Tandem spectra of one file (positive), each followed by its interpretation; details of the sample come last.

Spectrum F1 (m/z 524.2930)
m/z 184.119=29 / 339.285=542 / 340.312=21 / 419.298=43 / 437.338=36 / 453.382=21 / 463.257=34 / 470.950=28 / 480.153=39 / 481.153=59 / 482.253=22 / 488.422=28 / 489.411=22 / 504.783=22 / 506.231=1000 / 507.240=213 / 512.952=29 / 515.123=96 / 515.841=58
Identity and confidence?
Tentative composition C24H47NO9P+. Some main peaks are unassigned, so the spectrum may be mixed. It comes off at 47 s.

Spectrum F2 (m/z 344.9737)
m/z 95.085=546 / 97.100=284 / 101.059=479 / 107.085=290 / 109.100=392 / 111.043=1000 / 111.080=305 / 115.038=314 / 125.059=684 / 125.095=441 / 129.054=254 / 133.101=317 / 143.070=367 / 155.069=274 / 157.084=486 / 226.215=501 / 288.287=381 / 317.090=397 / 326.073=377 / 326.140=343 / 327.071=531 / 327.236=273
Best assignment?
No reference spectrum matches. No formula scored well. By mass alone: 143.070 C7H11O3+, 133.101 C10H13+, 129.054 C6H9O3+, 125.095 C8H13O+, 125.059 C7H9O2+, 115.038 C5H7O3+, 111.080 C7H11O+, 111.043 C6H7O2+, 109.100 C8H13+, 107.085 C8H11+, 101.059 C5H9O2+, 97.100 C7H13+, 95.085 C7H11+. It comes off at 26 s.

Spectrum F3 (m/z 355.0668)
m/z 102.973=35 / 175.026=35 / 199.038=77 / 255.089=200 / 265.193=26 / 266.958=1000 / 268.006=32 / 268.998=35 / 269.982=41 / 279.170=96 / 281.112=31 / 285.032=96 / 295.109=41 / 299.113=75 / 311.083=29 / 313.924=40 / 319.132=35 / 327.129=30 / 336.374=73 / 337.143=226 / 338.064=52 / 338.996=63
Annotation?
Reads as siloxane background ion. A better scan would help confirm this. Confidence 0.93. It comes off at 5 s.

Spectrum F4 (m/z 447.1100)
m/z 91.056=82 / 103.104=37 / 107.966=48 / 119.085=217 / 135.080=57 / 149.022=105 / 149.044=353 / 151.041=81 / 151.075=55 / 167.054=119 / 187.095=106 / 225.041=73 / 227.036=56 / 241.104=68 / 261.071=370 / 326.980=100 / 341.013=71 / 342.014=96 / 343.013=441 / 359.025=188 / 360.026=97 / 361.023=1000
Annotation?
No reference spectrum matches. No formula scored well. By mass alone: 151.075 C9H11O2+, 149.044 C5H9O5+, 135.080 C9H11O+, 119.085 C9H11+. It comes off at 10 s.

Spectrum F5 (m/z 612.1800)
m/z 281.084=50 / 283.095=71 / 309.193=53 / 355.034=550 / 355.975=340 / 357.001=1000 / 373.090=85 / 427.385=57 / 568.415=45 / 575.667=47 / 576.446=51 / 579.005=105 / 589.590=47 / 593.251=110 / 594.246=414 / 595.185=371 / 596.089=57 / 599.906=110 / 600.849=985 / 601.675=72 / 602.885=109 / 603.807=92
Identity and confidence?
Reads as siloxane background ion. A better scan would help confirm this. Confidence 0.93. It comes off at 43 s.

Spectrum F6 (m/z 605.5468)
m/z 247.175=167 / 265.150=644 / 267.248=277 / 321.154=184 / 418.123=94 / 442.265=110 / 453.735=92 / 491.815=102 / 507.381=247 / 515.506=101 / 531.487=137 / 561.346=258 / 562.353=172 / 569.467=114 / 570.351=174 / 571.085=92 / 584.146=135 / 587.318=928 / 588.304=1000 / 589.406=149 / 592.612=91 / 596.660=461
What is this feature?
Tentative composition C39H73O4+. A better scan would help confirm this. Some main peaks are unassigned, so the spectrum may be mixed. It comes off at 45 s.

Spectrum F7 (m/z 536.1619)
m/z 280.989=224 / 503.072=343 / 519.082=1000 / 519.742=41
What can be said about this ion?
Reads as siloxane background ion. A better scan would help confirm this. Confidence 0.93. It comes off at 15 s.

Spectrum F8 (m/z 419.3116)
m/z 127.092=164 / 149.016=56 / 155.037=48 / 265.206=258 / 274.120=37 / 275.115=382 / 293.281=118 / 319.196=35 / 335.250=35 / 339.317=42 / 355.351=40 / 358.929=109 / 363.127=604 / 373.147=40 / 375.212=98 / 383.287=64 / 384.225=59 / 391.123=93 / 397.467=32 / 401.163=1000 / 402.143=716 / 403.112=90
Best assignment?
Tentative composition C26H43O4+. A better scan would help confirm this. Some main peaks are unassigned, so the spectrum may be mixed. It comes off at 48 s.

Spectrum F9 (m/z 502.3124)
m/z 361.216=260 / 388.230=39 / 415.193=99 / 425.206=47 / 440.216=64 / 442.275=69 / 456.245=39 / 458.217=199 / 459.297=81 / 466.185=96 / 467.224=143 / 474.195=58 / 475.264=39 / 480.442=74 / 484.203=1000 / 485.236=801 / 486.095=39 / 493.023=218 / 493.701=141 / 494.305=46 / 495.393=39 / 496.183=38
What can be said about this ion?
Tentative composition C29H44NO6+. A better scan would help confirm this. Some main peaks are unassigned, so the spectrum may be mixed. It comes off at 26 s.

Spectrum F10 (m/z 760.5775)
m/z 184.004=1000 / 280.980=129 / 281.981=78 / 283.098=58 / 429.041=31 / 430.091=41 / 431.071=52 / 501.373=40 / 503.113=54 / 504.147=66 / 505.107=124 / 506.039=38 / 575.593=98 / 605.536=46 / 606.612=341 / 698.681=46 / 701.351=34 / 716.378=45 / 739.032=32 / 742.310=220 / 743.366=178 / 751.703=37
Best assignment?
The ion is C42H83NO8P+. A better scan would help confirm this. It comes off at 21 s.

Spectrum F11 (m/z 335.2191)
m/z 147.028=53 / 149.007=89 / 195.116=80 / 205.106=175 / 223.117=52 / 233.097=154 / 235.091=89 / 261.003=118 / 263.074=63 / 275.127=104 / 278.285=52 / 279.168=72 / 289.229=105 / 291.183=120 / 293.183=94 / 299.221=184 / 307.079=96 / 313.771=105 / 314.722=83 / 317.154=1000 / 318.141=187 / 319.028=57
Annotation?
The ion is C20H31O4+. A better scan would help confirm this. Some main peaks are unassigned, so the spectrum may be mixed. It comes off at 53 s.

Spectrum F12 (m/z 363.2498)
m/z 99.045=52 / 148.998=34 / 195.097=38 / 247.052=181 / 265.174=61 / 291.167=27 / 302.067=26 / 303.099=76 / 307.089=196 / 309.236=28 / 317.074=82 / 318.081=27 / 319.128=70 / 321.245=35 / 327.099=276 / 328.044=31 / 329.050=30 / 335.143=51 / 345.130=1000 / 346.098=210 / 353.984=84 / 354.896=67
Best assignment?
Tentative composition C22H35O4+. Some main peaks are unassigned, so the spectrum may be mixed. It comes off at 29 s.

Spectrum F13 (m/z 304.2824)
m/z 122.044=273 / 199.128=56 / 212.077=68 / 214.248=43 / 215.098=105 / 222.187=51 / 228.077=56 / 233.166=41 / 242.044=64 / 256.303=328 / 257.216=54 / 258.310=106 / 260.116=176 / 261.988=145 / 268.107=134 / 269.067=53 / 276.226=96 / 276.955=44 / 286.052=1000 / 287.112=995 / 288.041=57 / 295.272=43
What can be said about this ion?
The ion is C17H38NO3+. A better scan would help confirm this. Some main peaks are unassigned, so the spectrum may be mixed. It comes off at 42 s.

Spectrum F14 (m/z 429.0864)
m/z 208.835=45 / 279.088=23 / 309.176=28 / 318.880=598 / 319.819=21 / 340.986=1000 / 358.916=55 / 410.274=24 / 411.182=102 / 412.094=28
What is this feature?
Reads as siloxane background ion. A better scan would help confirm this. Confidence 0.93. It comes off at 20 s.

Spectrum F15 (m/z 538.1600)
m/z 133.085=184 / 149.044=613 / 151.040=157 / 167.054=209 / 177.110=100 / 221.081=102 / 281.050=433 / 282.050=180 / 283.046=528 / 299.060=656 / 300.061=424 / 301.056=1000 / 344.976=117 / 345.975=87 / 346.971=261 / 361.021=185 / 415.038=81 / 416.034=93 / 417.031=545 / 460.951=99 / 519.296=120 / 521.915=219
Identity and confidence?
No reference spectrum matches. No formula scored well. By mass alone: 149.044 C5H9O5+, 133.085 C6H13O3+. It comes off at 29 s.

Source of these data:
Source: Homo sapiens
Acquired on: LTQ Orbitrap Velos
Preparation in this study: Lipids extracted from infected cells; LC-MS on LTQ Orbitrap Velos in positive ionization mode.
Run details: time: 36 h post-infection; strain: 2B4; method: lipidomics, positive ionization, LTQ Orbitrap Velos; treatment: mock infection; dose: MOI 5; material: cells
Data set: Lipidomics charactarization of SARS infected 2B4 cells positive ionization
